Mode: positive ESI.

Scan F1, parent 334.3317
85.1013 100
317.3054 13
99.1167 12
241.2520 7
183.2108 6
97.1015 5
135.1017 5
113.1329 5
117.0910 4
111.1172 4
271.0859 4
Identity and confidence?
Ion C19H44NO3+, likely [M+NH4]+ of C19H40O3; structure open. Confidence 0.83. Elutes at 11.5 min.
Peak formulas, by exact mass: 85.1013 C6H13+; 97.1015 C7H13+; 99.1167 C7H15+; 113.1329 C8H17+; 135.1017 C6H15O3+; 183.2108 C13H27+; 241.2520 C16H33O+ loss of C3H11NO2; 317.3054 C19H41O3+ loss of NH3
Chance of each structure for C19H40O3 [M+NH4]+: CCCCCCCCCCCCCOCC(C)OCC(C)O (in silico): 0.18; not listed: 0.82

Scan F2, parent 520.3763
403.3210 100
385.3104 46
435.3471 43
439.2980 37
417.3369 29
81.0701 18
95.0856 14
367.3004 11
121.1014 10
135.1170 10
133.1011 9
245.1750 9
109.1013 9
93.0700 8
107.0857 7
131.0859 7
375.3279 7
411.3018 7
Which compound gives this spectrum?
Ranked ion formulas (unconfirmed): C27H55NO6P+ (score 0.85, explains 97%). The first would be C27H54NO6P as [M+H]+. Assuming C27H55NO6P+: fragments: 439.2980 C25H44O4P+, 417.3369 C27H45O3+, 411.3018 C24H44O3P+, 403.3210 C26H43O3+, 385.3104 C26H41O2+, 367.3004 C26H39O+, 135.1170 C10H15+, 133.1011 C10H13+, 131.0859 C10H11+, 121.1014 C9H13+, 109.1013 C8H13+, 107.0857 C8H11+, 95.0856 C7H11+, 93.0700 C7H9+, 81.0701 C6H9+. Elutes at 11.6 min.

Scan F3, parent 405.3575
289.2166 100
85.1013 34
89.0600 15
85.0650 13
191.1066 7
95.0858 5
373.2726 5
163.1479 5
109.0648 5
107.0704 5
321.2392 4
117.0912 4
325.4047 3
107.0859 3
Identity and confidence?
The ion is C23H49O5+. This ion alone may not settle the call. Much of the strong signal is not assigned to this ion. Elutes at 11.4 min.

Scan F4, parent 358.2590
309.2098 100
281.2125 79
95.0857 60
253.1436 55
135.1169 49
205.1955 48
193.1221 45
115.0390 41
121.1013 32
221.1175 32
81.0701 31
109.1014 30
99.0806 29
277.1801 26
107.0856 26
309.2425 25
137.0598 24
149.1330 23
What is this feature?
Ion C19H36NO5+, likely [M+NH4]+ of C19H32O5; structure open. Confidence 0.81. Elutes at 10.5 min.
Peak formulas, by exact mass: 81.0701 C6H9+; 95.0857 C7H11+; 99.0806 C6H11O+; 107.0856 C8H11+; 109.1014 C8H13+; 115.0390 C5H7O3+; 121.1013 C9H13+; 135.1169 C10H15+; 137.0598 C8H9O2+; 149.1330 C11H17+; 193.1221 C12H17O2+; 205.1955 C15H25+; 277.1801 C17H25O3+ loss of C2H11NO2

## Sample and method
Source given for the study: Ocean Environmental Samples
Instrument: Q Exactive
This injection: method: Q Exactive LC-MS
Data set: 220420 PlumesBlooms EnvMetabOrbi
